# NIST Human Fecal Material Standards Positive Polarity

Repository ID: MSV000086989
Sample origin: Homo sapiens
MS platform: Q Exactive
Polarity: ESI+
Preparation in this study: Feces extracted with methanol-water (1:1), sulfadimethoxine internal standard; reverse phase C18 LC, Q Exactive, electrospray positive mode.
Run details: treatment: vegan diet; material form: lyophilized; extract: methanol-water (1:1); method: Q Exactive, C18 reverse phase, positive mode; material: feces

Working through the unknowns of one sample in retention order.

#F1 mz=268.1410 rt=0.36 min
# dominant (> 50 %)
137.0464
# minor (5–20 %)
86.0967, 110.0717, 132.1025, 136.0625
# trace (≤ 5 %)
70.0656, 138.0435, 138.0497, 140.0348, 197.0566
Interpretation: Fragments: 137.0464 C5H5N4O+, 136.0625 C5H6N5+, 132.1025 C6H14NO2+, 86.0967 C5H12N+. C11H18N5O3+; most likely C11H17N5O3 as [M+H]+. No structure assigned.

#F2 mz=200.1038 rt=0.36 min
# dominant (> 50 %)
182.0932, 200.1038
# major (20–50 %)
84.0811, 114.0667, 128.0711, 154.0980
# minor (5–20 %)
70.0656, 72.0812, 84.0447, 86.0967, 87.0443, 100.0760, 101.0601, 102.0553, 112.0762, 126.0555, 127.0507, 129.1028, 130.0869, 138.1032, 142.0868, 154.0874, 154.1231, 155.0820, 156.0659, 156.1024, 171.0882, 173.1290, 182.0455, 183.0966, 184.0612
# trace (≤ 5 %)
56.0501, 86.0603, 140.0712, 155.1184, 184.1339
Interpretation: Precursor loses H2O to 182.0932, CH2O2 to 154.0980. Main product ions: 182.0932 C8H12N3O2+, 154.0980 C7H12N3O+, 114.0667 C4H8N3O+, 84.0811 C5H10N+. C8H14N3O3+; most likely C8H13N3O3 as [M+H]+. No structure assigned.

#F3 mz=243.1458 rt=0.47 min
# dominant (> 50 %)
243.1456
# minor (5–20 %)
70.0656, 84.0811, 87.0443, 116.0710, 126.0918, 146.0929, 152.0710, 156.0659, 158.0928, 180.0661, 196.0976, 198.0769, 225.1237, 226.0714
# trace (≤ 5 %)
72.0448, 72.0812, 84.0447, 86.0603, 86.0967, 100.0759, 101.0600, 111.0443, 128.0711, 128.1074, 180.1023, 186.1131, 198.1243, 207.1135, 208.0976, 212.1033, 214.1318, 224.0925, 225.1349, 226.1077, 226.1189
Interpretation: Precursor loses NH3 to 226.1189, H2O to 225.1349, CH5N to 212.1033, CH3NO to 198.1243. Peaks explained: 158.0928 C6H12N3O2+, 156.0659 C7H10NO3+, 152.0710 C8H10NO2+, 146.0929 C5H12N3O2+, 126.0918 C7H12NO+, 70.0656 C4H8N+. C10H19N4O3+; most likely C10H18N4O3 as [M+H]+. No structure assigned.

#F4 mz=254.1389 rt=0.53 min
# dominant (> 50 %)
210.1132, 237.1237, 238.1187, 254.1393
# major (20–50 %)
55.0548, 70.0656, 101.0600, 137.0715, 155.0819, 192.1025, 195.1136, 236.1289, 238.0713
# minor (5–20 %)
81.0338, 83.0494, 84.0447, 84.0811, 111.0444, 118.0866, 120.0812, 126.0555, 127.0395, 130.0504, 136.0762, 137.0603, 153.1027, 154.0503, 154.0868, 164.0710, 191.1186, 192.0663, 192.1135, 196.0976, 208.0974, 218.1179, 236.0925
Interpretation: Precursor loses H2O to 236.1289. Low-mass fragments fit 154.0868 C8H12NO2+, 130.0504 C5H8NO3+, 126.0555 C6H8NO2+, 118.0866 C5H12NO2+, 101.0600 C5H9O2+, 84.0811 C5H10N+, 70.0656 C4H8N+, 55.0548 C4H7+. Commonly read as 70.0656 (proline immonium), though other structures fit. No formula scored well. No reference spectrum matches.

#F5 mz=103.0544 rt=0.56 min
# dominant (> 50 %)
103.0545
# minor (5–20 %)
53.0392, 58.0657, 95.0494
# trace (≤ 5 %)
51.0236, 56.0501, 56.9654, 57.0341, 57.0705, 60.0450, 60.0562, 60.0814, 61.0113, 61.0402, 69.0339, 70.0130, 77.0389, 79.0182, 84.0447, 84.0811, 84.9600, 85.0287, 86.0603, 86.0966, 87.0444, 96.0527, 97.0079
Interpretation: Low-mass fragments fit 77.0389 C6H5+, 53.0392 C4H5+, 51.0236 C4H3+. No formula scored well. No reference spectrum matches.

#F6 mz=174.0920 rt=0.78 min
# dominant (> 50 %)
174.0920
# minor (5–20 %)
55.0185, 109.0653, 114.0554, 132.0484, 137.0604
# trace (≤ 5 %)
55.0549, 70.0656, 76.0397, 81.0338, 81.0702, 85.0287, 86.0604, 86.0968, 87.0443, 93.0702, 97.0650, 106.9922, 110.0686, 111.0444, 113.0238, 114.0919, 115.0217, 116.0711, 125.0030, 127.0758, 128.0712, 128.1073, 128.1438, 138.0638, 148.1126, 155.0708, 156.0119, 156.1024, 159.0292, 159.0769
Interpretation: Low-mass fragments fit 93.0702 C7H9+, 81.0702 C6H9+, 81.0338 C5H5O+, 55.0549 C4H7+, 55.0185 C3H3O+. No formula scored well. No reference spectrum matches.

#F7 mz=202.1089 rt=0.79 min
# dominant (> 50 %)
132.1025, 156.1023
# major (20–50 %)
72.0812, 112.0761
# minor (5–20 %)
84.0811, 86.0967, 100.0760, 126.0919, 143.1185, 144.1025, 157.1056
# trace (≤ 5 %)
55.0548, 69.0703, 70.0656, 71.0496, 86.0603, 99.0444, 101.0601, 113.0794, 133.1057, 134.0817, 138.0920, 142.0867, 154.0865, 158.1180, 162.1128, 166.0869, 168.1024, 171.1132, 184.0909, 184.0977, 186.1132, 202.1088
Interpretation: Precursor loses CH2O2 to 156.1023. Low-mass fragments fit 156.1023 C8H14NO2+, 144.1025 C7H14NO2+, 132.1025 C6H14NO2+, 112.0761 C6H10NO+, 100.0760 C5H10NO+, 86.0967 C5H12N+, 84.0811 C5H10N+, 72.0812 C4H10N+. No formula scored well. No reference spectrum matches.

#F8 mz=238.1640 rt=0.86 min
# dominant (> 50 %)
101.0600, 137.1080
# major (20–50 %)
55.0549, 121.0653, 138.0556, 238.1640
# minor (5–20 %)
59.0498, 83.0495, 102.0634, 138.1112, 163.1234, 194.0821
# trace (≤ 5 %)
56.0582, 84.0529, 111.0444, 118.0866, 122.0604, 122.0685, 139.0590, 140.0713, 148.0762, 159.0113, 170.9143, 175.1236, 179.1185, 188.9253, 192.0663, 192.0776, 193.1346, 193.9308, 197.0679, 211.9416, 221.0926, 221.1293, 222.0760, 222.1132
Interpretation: Ion formula C13H21N2O2+; adduct and structure open. What was isolated is the M+1 isotope of that ion.

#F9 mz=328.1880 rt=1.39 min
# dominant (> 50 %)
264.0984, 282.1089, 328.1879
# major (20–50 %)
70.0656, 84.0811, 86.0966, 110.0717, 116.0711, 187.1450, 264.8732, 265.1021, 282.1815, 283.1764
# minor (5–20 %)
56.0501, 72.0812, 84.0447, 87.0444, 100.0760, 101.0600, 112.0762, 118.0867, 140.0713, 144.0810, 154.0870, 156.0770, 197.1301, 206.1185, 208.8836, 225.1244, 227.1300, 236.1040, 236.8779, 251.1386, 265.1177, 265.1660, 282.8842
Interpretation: Low-mass fragments fit 116.0711 C5H10NO2+, 110.0717 C5H8N3+, 101.0600 C5H9O2+, 86.0966 C5H12N+, 84.0811 C5H10N+, 84.0447 C4H6NO+, 70.0656 C4H8N+, 56.0501 C3H6N+. Commonly read as 110.0717 (histidine immonium), 86.0966 (leucine or isoleucine immonium), 84.0811 (lysine or pipecolate immonium), though other structures fit. No formula scored well. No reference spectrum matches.

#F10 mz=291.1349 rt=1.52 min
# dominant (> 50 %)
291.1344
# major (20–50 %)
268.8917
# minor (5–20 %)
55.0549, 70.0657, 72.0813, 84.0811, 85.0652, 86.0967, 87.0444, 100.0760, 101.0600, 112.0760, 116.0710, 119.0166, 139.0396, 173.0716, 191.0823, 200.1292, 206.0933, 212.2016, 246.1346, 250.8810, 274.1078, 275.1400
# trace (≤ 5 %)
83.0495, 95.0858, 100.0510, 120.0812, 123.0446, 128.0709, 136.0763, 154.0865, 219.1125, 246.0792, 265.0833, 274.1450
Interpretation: Precursor loses NH3 to 274.1078. Best ion formula, uncertain: C15H19N2O4+. A better scan would help confirm this.

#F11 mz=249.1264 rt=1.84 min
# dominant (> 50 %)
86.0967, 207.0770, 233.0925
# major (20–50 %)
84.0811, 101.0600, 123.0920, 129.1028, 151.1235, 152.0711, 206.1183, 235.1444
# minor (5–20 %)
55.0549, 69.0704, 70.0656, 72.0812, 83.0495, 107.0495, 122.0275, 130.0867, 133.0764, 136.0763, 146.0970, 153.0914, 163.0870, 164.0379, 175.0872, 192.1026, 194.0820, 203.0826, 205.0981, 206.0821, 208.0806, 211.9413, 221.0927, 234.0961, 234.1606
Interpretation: Best ion formula, uncertain: C10H21N2O3S+. A better scan would help confirm this.
Candidates for C10H20N2O3S [M+H]+, with the chance of each: CSCCC(NC(=O)C(N)C(C)C)C(=O)O (12%); not listed (88%)

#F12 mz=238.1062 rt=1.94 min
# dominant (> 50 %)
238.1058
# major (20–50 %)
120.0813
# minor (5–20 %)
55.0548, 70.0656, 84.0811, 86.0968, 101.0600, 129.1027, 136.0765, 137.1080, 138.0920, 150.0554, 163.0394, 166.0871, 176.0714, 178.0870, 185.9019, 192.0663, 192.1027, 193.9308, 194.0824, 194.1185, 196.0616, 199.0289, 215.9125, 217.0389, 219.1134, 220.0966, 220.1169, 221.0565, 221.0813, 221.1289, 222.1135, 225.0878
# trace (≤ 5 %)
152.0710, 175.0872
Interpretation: Precursor loses H2O to 220.0966. Low-mass fragments fit 166.0871 C9H12NO2+, 138.0920 C8H12NO+, 120.0813 C8H10N+, 101.0600 C5H9O2+, 86.0968 C5H12N+, 84.0811 C5H10N+, 70.0656 C4H8N+, 55.0548 C4H7+. Commonly read as 120.0813 (phenylalanine immonium), 86.0968 (leucine or isoleucine immonium), 84.0811 (lysine or pipecolate immonium), though other structures fit. No formula scored well. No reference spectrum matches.

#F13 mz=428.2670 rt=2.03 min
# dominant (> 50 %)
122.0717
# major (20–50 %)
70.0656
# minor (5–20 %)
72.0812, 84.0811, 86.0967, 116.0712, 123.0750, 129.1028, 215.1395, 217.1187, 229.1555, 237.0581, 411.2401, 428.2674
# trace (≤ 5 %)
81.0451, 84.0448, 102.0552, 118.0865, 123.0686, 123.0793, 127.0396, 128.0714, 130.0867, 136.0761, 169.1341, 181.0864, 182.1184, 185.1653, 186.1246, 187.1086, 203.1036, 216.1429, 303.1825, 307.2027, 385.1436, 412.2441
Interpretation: Fragments: 215.1395 C10H19N2O3+, 122.0717 C6H8N3+, 70.0656 C4H8N+. Best ion formula, uncertain: C23H34N5O3+.

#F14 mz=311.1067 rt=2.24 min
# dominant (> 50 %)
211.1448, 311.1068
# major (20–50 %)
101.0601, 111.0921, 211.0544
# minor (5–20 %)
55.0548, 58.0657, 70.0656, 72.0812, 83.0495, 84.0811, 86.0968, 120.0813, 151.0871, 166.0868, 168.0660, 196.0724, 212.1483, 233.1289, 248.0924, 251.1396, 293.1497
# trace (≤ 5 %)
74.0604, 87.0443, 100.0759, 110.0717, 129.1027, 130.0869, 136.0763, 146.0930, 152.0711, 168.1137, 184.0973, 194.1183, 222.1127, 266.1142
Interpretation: Formula candidates: C14H19N2O4S+, score 0.60. The first would be C14H18N2O4S as [M+H]+. Assuming C14H19N2O4S+: fragment formulas: 211.1448 C11H19N2O2+, 211.0544 C9H11N2O2S+. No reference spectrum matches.

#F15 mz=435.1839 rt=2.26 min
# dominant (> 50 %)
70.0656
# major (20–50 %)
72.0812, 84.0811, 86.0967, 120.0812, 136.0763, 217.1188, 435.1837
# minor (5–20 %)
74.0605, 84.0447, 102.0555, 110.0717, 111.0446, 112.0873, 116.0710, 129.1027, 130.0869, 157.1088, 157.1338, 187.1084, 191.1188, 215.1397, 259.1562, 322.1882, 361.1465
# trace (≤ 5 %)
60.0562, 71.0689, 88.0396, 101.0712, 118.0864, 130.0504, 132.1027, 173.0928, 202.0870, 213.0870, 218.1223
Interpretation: Low-mass fragments fit 136.0763 C8H10NO+, 129.1027 C6H13N2O+, 120.0812 C8H10N+, 86.0967 C5H12N+, 84.0811 C5H10N+, 84.0447 C4H6NO+, 72.0812 C4H10N+, 70.0656 C4H8N+. Commonly read as 136.0763 (tyrosine immonium), 120.0812 (phenylalanine immonium), 86.0967 (leucine or isoleucine immonium), though other structures fit. No formula scored well. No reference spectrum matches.

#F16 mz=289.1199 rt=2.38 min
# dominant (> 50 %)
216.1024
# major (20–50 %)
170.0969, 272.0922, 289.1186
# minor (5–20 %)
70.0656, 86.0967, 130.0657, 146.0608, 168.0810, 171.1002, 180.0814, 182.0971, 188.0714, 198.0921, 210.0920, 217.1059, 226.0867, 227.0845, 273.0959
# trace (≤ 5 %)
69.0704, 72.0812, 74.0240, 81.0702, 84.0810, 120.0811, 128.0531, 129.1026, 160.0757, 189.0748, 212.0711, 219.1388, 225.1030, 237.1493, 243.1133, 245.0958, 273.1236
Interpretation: Main product ions: 272.0922 C15H14NO4+, 216.1024 C13H14NO2+, 170.0969 C12H12N+. [M+H]+ of C15H16N2O4; best candidate, uncertain: O=C(O)CCC1NC(C(=O)O)Cc2c1[nH]c1ccccc21.
Candidates for C15H16N2O4 [M+H]+, with the chance of each: O=C(O)CCC1NC(C(=O)O)Cc2c1[nH]c1ccccc21 (57%); O=C(O)CCC1(C(=O)O)NCCc2c1[nH]c1ccccc21 (4%); not listed (39%)
